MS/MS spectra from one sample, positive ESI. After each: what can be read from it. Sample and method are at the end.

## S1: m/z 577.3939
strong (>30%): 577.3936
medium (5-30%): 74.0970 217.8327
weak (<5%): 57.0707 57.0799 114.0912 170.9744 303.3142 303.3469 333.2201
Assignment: Ion formula C29H54N4NaO6+; adduct and structure open. Another ion of the same compound would help confirm this. Eluted at 5.6 min.

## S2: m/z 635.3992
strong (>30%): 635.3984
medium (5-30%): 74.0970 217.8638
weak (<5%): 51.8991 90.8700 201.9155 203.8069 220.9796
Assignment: Ion formula C31H56N4NaO8+; adduct and structure open. Another ion of the same compound would help confirm this. Eluted at 5.8 min.

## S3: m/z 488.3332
strong (>30%): 74.0970 [C4H12N+]
medium (5-30%): 57.0707 [C4H9+] 114.0916 [C6H12NO+]
Assignment: Best ion formula, uncertain: C24H46N3O7+. Another ion of the same compound would help confirm this. Eluted at 5.8 min.

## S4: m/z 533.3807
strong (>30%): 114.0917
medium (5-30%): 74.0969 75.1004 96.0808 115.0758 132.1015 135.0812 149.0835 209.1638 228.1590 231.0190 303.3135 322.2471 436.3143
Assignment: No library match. No confident formula. By mass alone: 135.0812 C9H11O+, 115.0758 C6H11O2+, 114.0917 C6H12NO+, 96.0808 C6H10N+, 74.0969 C4H12N+. Eluted at 5.9 min.

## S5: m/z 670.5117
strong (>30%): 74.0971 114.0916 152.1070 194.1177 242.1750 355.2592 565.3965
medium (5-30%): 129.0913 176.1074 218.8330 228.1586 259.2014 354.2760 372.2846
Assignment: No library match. No confident formula. By mass alone: 152.1070 C9H14NO+, 129.0913 C7H13O2+, 114.0916 C6H12NO+, 74.0971 C4H12N+. Eluted at 6.0 min.

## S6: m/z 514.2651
strong (>30%): 74.0970 [C4H12N+] 114.0916 [C6H12NO+] 210.1487 [C12H20NO2+]
medium (5-30%): 57.0705 [C4H9+] 69.0705 [C5H9+] 96.0813 [C6H10N+] 100.1125 [C6H14N+] 129.0912 [C7H13O2+] 182.1538 [C11H20NO+] 224.1286 [C12H18NO3+] 228.1601 [C12H22NO3+] 242.1745 256.1544 [C13H22NO4+] 355.2594
Assignment: Best ion formula, uncertain: C25H40NO10+. Another ion of the same compound would help confirm this. Eluted at 6.1 min.

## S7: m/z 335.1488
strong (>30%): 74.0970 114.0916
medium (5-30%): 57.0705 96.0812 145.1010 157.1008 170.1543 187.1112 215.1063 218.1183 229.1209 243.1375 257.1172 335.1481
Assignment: Best ion formula, uncertain: C18H23O6+. This spectrum alone may not be enough to confirm it. Much of the strong signal is not assigned to this ion. Eluted at 6.2 min.

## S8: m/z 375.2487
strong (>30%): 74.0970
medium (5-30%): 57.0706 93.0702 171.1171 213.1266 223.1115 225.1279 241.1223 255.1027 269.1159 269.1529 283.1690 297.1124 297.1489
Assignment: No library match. Formula candidates: C18H35N2O6+, score 0.11. By mass alone: 171.1171 C13H15+, 93.0702 C7H9+, 74.0970 C4H12N+. Eluted at 6.3 min.

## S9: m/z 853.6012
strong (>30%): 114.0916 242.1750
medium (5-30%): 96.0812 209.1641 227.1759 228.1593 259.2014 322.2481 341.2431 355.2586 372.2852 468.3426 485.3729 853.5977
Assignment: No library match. No confident formula. By mass alone: 114.0916 C6H12NO+, 96.0812 C6H10N+. Eluted at 6.3 min.

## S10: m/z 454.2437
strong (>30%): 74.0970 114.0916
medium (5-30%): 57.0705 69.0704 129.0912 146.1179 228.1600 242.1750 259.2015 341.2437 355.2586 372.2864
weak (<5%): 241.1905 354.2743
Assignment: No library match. No confident formula. By mass alone: 146.1179 C7H16NO2+, 129.0912 C7H13O2+, 114.0916 C6H12NO+, 74.0970 C4H12N+, 69.0704 C5H9+. Eluted at 6.4 min.

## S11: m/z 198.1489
strong (>30%): 71.0861 [C5H11+ loss of C6H9NO2] 170.1539 [C10H20NO+ loss of CO]
medium (5-30%): 85.0652 [C5H9O+ loss of C6H11NO] 88.1125 [C5H14N+ loss of C6H6O2] 114.0914 [C6H12NO+ loss of C5H8O] 152.1431 [C10H18N+ loss of CH2O2] 198.1486 [precursor]
weak (<5%): 82.0657 83.0494 100.0758 [C5H10NO+ loss of C6H10O] 142.1591 144.9658
Assignment: [M+H-H2O]+ of C11H21NO3; a weak lead is 6-oxo-6-(pentylamino)hexanoic acid, CCCCCNC(=O)CCCCC(=O)O or something close to it. Eluted at 6.4 min.
Possible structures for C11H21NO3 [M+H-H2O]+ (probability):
6-oxo-6-(pentylamino)hexanoic acid, CCCCCNC(=O)CCCCC(=O)O (12%)
6-(2-methylbutylamino)-6-oxohexanoic acid, CCC(C)CNC(=O)CCCCC(=O)O (12%)
6-(3-methylbutylamino)-6-oxohexanoic acid, CC(C)CCNC(=O)CCCCC(=O)O (5%)
something else (71%)

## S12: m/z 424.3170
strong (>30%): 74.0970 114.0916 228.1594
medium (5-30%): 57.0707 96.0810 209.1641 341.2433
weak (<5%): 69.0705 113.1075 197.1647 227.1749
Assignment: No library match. No confident formula. By mass alone: 114.0916 C6H12NO+, 96.0810 C6H10N+, 74.0970 C4H12N+. Eluted at 6.4 min.

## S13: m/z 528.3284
strong (>30%): 74.0970 [C4H12N+] 114.0916 [C6H12NO+] 369.2382
medium (5-30%): 57.0705 [C4H9+] 69.0705 [C5H9+] 96.0813 [C6H10N+] 100.0762 [C5H10NO+] 129.0911 [C7H13O2+] 146.1175 [C7H16NO2+] 195.1489 [C11H19N2O+] 238.1071 [C12H16NO4+] 242.1749 [C13H24NO3+] 255.1702 [C13H23N2O3+] 259.2018 [C13H27N2O3+]
Assignment: Best ion formula, uncertain: C26H46N3O8+. Eluted at 6.5 min.

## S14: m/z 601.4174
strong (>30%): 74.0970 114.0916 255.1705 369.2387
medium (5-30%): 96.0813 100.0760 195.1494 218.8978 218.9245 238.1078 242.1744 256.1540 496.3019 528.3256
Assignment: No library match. No confident formula. By mass alone: 114.0916 C6H12NO+, 100.0760 C5H10NO+, 96.0813 C6H10N+, 74.0970 C4H12N+. Eluted at 6.5 min.

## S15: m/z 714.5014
strong (>30%): 114.0916 [C6H12NO+]
medium (5-30%): 74.0971 [C4H12N+] 96.0815 [C6H10N+] 228.1592 [C12H22NO3+] 238.1071 242.1758 [C13H24NO3+] 255.1703 [C13H23N2O3+] 256.1533 355.2606 [C19H35N2O4+] 369.2391 [C19H33N2O5+] 386.2651 [C19H36N3O5+] 482.3223 641.4123 [C32H57N4O9+ loss of C4H11N]
weak (<5%): 146.1168
Assignment: Best ion formula, uncertain: C36H68N5O9+. Eluted at 6.6 min.

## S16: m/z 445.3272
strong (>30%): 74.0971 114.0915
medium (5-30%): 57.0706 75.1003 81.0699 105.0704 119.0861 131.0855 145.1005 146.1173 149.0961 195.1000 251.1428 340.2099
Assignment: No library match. Formula candidates: C23H45N2O6+, score 0.33. By mass alone: 149.0961 C10H13O+, 131.0855 C10H11+, 119.0861 C9H11+, 114.0915 C6H12NO+, 105.0704 C8H9+, 81.0699 C6H9+, 74.0971 C4H12N+. Eluted at 6.8 min.

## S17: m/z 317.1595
strong (>30%): 57.0705 [C4H9+] 141.0547 [C7H9O3+ loss of C8H16O4] 187.0599 [C8H11O5+ loss of C7H14O2] 243.1202
medium (5-30%): 97.0651 [C6H9O+] 123.0442 [C7H7O2+ loss of C8H18O5] 157.1014 [C12H13+ loss of C3H12O7] 159.0664 [C7H11O4+ loss of C8H14O3] 173.0957 [C12H13O+ loss of C3H12O6] 183.1167 [C14H15+ loss of CH10O7] 197.1327 211.1111 271.1696 299.1625
Assignment: Best ion formula, uncertain: C15H25O7+. This spectrum alone may not be enough to confirm it. Eluted at 7.0 min.

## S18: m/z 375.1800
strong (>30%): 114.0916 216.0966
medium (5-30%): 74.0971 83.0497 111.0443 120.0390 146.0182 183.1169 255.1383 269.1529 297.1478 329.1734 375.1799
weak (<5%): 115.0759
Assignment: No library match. No confident formula. By mass alone: 114.0916 C6H12NO+, 111.0443 C6H7O2+, 83.0497 C5H7O+, 74.0971 C4H12N+. Eluted at 7.4 min.

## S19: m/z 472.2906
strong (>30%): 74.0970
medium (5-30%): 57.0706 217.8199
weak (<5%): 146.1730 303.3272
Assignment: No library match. Formula candidates: C24H42NO8+, score 0.16. By mass alone: 74.0970 C4H12N+. Eluted at 7.6 min.

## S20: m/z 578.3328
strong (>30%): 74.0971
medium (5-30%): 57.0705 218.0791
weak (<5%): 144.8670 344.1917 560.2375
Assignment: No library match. Formula candidates: C31H48NO9+, score 0.62. By mass alone: 74.0971 C4H12N+, 57.0705 C4H9+. Eluted at 7.9 min.

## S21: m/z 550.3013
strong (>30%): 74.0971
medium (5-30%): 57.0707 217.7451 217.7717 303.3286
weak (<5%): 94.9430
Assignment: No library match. Formula candidates: C29H44NO9+, score 0.13. By mass alone: 74.0971 C4H12N+. Eluted at 8.4 min.

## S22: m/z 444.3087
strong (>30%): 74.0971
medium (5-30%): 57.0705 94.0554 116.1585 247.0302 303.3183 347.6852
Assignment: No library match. No confident formula. By mass alone: 74.0971 C4H12N+, 57.0705 C4H9+. Eluted at 10.1 min.

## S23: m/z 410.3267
strong (>30%): 74.0970 [C4H12N+]
medium (5-30%): 57.0705 [C4H9+] 80.9482 217.0744 217.1009 303.3416
weak (<5%): 79.0677 82.9452 84.0162 87.0442
Assignment: Best ion formula, uncertain: C24H44NO4+. Eluted at 10.3 min.

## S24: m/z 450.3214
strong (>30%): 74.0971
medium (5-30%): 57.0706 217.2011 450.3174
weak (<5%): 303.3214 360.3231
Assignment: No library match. Formula candidates: C26H44NO5+, score 0.65. Under C26H44NO5+: fragment formulas: 74.0971 C4H12N+, 57.0706 C4H9+. Eluted at 10.6 min.

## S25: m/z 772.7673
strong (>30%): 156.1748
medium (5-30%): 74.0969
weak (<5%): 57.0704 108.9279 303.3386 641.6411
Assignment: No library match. No confident formula. By mass alone: 156.1748 C10H22N+, 74.0969 C4H12N+. Eluted at 12.7 min.

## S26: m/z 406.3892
strong (>30%): 74.0971 [C4H12N+]
medium (5-30%): 57.0705 [C4H9+] 223.9617 291.3371
Assignment: Best ion formula, uncertain: C23H52NO4+. Eluted at 13.7 min.

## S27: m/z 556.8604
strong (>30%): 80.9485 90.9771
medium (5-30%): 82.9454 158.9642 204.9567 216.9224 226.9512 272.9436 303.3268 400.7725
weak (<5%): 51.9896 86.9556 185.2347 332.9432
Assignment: Reads as inorganic or metal-containing ion. Eluted at 14.0 min.

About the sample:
Source given for the study: environmental samples
Instrument: Q Exactive
Preparation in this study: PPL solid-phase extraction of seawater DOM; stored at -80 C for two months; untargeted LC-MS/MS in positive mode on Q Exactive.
Sample: method: LC-MS/MS positive mode, Q Exactive; material: seawater dissolved organic matter (PPL extract); setting: CTD cast seawater
Study: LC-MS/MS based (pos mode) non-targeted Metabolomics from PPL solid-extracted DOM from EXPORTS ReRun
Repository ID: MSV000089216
